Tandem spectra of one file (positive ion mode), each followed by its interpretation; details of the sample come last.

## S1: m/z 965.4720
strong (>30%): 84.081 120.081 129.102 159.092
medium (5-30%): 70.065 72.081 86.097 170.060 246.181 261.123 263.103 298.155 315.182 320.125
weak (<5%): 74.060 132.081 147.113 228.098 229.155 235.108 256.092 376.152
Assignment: Best ion formula, uncertain: C46H65N10O13+. Confidence 0.67. It comes off at 3.6 min.
Fragment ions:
315.182 C17H23N4O2+
298.155 C17H20N3O2+
261.123 C14H17N2O3+
246.181 C11H24N3O3+
229.155 C11H21N2O3+
170.060 C11H8NO+
159.092 C10H11N2+
147.113 C6H15N2O2+
132.081 C9H10N+
129.102 C6H13N2O+
120.081 C8H10N+
86.097 C5H12N+
84.081 C5H10N+
72.081 C4H10N+
70.065 C4H8N+

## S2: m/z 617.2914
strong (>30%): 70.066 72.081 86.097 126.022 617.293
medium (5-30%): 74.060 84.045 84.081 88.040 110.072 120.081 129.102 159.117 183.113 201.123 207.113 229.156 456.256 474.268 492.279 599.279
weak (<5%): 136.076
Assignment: Fragments with one fitting formula: 159.117 C12H15+, 129.102 C6H13N2O+, 120.081 C8H10N+, 88.040 C3H6NO2+, 86.097 C5H12N+, 84.081 C5H10N+, 84.045 C4H6NO+, 74.060 C3H8NO+, 72.081 C4H10N+, 70.066 C4H8N+. Possible markers: 120.081 (phenylalanine immonium), 86.097 (leucine or isoleucine immonium), 84.081 (lysine or pipecolate immonium). It comes off at 3.6 min.

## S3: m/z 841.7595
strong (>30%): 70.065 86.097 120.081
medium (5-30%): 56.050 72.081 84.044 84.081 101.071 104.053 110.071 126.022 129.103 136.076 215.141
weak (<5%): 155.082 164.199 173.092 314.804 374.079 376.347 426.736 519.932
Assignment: Fragments with one fitting formula: 136.076 C8H10NO+, 129.103 C6H13N2O+, 120.081 C8H10N+, 110.071 C5H8N3+, 101.071 C4H9N2O+, 86.097 C5H12N+, 84.081 C5H10N+, 84.044 C4H6NO+, 72.081 C4H10N+, 70.065 C4H8N+, 56.050 C3H6N+. Possible markers: 120.081 (phenylalanine immonium), 110.071 (histidine immonium), 86.097 (leucine or isoleucine immonium). It comes off at 3.7 min.

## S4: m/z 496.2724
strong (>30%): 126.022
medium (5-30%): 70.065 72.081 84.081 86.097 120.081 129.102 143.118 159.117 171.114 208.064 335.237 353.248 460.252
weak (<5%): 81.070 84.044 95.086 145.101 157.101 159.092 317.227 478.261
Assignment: C26H42NO6S+; most likely C26H41NO6S as [M+H]+. No structure assigned. Confidence 0.85. It comes off at 3.5 min.
Fragment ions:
478.261 C26H40NO5S+ (H2O lost)
460.252 C26H38NO4S+ (2 H2O lost)
353.248 C24H33O2+ (C2H9NO4S lost)
335.237 C24H31O+ (C2H11NO5S lost)
317.227 C24H29+ (C2H13NO6S lost)
208.064 C7H14NO4S+
159.117 C12H15+
157.101 C12H13+
126.022 C2H8NO3S+
120.081 C8H10N+
86.097 C5H12N+
84.081 C5H10N+
81.070 C6H9+
72.081 C4H10N+
70.065 C4H8N+

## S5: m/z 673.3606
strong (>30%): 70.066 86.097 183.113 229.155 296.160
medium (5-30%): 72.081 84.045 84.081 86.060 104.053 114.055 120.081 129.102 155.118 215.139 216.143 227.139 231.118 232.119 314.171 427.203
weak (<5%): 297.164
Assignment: Fragments with one fitting formula: 155.118 C8H15N2O+, 129.102 C6H13N2O+, 120.081 C8H10N+, 114.055 C5H8NO2+, 86.097 C5H12N+, 86.060 C4H8NO+, 84.081 C5H10N+, 84.045 C4H6NO+, 72.081 C4H10N+, 70.066 C4H8N+. Possible markers: 120.081 (phenylalanine immonium), 86.097 (leucine or isoleucine immonium), 70.066 (proline immonium). It comes off at 3.8 min.

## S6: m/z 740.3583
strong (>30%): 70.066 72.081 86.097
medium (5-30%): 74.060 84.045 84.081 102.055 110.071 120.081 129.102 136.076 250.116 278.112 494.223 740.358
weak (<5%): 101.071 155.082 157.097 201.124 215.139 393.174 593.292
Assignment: C34H51N7NaO10+; most likely C34H51N7O10 as [M+Na]+. No structure assigned. Another ion of the same compound would help confirm this. Confidence 0.81. It comes off at 3.5 min.
Fragment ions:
740.358 C34H51N7NaO10+ precursor
250.116 C10H17N3NaO3+
215.139 C10H19N2O3+
136.076 C8H10NO+
129.102 C6H13N2O+
120.081 C8H10N+
110.071 C5H8N3+
102.055 C4H8NO2+
101.071 C4H9N2O+
86.097 C5H12N+
84.081 C5H10N+
84.045 C4H6NO+
74.060 C3H8NO+
72.081 C4H10N+
70.066 C4H8N+

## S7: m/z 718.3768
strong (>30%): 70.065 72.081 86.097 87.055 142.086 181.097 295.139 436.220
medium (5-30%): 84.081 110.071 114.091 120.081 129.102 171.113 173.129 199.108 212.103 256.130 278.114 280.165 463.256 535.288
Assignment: C34H52N7O10+; most likely C34H51N7O10 as [M+H]+. No structure assigned. Confidence 0.86. It comes off at 3.5 min.
Candidates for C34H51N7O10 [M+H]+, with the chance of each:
CC(=O)NC(C(=O)NC(CC(N)=O)C(=O)N1CCCC1C(=O)NC(C(=O)NC(C(=O)NC(Cc1ccccc1)C(=O)O)C(C)C)C(C)O)C(C)C (in silico) 18%
not listed 82%
Fragment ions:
280.165 C14H22N3O3+
278.114 C13H16N3O4+
212.103 C9H14N3O3+
199.108 C9H15N2O3+
181.097 C9H13N2O2+
173.129 C8H17N2O2+
171.113 C8H15N2O2+
142.086 C7H12NO2+
129.102 C6H13N2O+
120.081 C8H10N+
114.091 C6H12NO+
110.071 C5H8N3+
87.055 C3H7N2O+
86.097 C5H12N+
84.081 C5H10N+
72.081 C4H10N+
70.065 C4H8N+

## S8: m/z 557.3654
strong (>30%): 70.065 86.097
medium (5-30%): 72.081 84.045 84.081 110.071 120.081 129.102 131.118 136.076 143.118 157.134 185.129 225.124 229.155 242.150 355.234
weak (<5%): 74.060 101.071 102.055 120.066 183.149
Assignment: Tentative formulas, best first: C26H49N6O7+ 0.24. Fragments with one fitting formula: 157.134 C8H17N2O+, 143.118 C7H15N2O+, 136.076 C8H10NO+, 131.118 C6H15N2O+, 129.102 C6H13N2O+, 120.081 C8H10N+, 110.071 C5H8N3+, 86.097 C5H12N+, 84.081 C5H10N+, 84.045 C4H6NO+, 72.081 C4H10N+, 70.065 C4H8N+. Possible markers: 120.081 (phenylalanine immonium), 86.097 (leucine or isoleucine immonium), 70.065 (proline immonium). It comes off at 3.4 min.

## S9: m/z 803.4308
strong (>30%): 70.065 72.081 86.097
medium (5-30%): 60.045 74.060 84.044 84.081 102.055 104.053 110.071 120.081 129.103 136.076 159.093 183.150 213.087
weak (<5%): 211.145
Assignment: Fragments with one fitting formula: 136.076 C8H10NO+, 129.103 C6H13N2O+, 120.081 C8H10N+, 110.071 C5H8N3+, 102.055 C4H8NO2+, 86.097 C5H12N+, 84.081 C5H10N+, 84.044 C4H6NO+, 74.060 C3H8NO+, 72.081 C4H10N+, 70.065 C4H8N+, 60.045 C2H6NO+. Possible markers: 110.071 (histidine immonium), 86.097 (leucine or isoleucine immonium), 84.081 (lysine or pipecolate immonium). It comes off at 3.4 min.

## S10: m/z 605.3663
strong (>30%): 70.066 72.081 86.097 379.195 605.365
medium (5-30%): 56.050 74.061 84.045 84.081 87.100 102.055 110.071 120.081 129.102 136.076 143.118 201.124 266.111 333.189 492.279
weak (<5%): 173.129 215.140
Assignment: C28H50N6NaO7+; most likely C28H50N6O7 as [M+Na]+. No structure assigned. Another ion of the same compound would help confirm this. Confidence 0.85. It comes off at 3.5 min.
Fragment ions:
605.365 C28H50N6NaO7+ precursor
492.279 C22H39N5NaO6+ (C6H11NO lost)
201.124 C9H17N2O3+
143.118 C7H15N2O+
136.076 C8H10NO+
129.102 C6H13N2O+
120.081 C8H10N+
110.071 C5H8N3+
102.055 C4H8NO2+
86.097 C5H12N+
84.081 C5H10N+
84.045 C4H6NO+
74.061 C3H8NO+
72.081 C4H10N+
70.066 C4H8N+
56.050 C3H6N+

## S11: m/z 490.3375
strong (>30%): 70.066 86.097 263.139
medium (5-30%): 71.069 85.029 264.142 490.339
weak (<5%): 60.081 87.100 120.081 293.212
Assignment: Fragments with one fitting formula: 86.097 C5H12N+, 85.029 C4H5O2+, 70.066 C4H8N+. Possible markers: 86.097 (leucine or isoleucine immonium), 70.066 (proline immonium). It comes off at 3.8 min.

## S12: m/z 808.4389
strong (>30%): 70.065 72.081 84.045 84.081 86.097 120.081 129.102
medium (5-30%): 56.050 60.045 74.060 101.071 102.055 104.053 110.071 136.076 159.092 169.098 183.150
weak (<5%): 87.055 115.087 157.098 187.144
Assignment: Fragments with one fitting formula: 159.092 C10H11N2+, 136.076 C8H10NO+, 129.102 C6H13N2O+, 120.081 C8H10N+, 110.071 C5H8N3+, 102.055 C4H8NO2+, 101.071 C4H9N2O+, 86.097 C5H12N+, 84.081 C5H10N+, 84.045 C4H6NO+, 74.060 C3H8NO+, 72.081 C4H10N+, 70.065 C4H8N+, 60.045 C2H6NO+, 56.050 C3H6N+. Possible markers: 136.076 (tyrosine immonium), 120.081 (phenylalanine immonium), 110.071 (histidine immonium). It comes off at 3.9 min.

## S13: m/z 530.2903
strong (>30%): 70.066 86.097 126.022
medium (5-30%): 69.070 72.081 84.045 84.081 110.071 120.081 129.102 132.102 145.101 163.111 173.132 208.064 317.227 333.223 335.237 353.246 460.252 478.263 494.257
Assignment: Fragments with one fitting formula: 173.132 C13H17+, 145.101 C11H13+, 132.102 C6H14NO2+, 129.102 C6H13N2O+, 120.081 C8H10N+, 110.071 C5H8N3+, 86.097 C5H12N+, 84.081 C5H10N+, 84.045 C4H6NO+, 72.081 C4H10N+, 70.066 C4H8N+, 69.070 C5H9+. Possible markers: 120.081 (phenylalanine immonium), 86.097 (leucine or isoleucine immonium), 70.066 (proline immonium). It comes off at 3.6 min.

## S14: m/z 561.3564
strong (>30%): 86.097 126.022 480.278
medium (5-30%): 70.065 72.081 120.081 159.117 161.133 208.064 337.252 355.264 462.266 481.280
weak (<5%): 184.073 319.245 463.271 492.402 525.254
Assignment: Best ion formula, uncertain: C28H53N2O7S+. Likely class: Steroids and steroid derivatives. Confidence 0.68. It comes off at 3.7 min.
Candidates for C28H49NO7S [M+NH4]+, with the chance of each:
CCC1C(O)C2C3CCC(C(C)CCC(=O)NCCS(=O)(=O)O)C3(C)CC(O)C2C2(C)CCC(O)CC12 10%
COC1(OC)CCC2(C)C(CC(O)C3C2CCC2(C)C(C(C)CCC(=O)NCCS(=O)(=O)O)CCC32)C1 (in silico) 6%
not listed 84%
Fragment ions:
480.278 C26H42NO5S+ (C2H11NO2 lost)
462.266 C26H40NO4S+ (C2H13NO3 lost)
337.252 C16H37N2O3S+
208.064 C7H14NO4S+
161.133 C12H17+
159.117 C12H15+
126.022 C2H8NO3S+
120.081 C8H10N+
86.097 C5H12N+
72.081 C4H10N+
70.065 C4H8N+

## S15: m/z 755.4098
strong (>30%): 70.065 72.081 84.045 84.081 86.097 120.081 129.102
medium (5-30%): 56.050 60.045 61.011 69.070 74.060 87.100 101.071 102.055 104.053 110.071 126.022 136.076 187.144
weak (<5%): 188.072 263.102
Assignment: Fragments with one fitting formula: 136.076 C8H10NO+, 129.102 C6H13N2O+, 120.081 C8H10N+, 110.071 C5H8N3+, 102.055 C4H8NO2+, 101.071 C4H9N2O+, 86.097 C5H12N+, 84.081 C5H10N+, 84.045 C4H6NO+, 74.060 C3H8NO+, 72.081 C4H10N+, 70.065 C4H8N+, 69.070 C5H9+, 60.045 C2H6NO+, 56.050 C3H6N+. Possible markers: 136.076 (tyrosine immonium), 120.081 (phenylalanine immonium), 110.071 (histidine immonium). It comes off at 3.7 min.
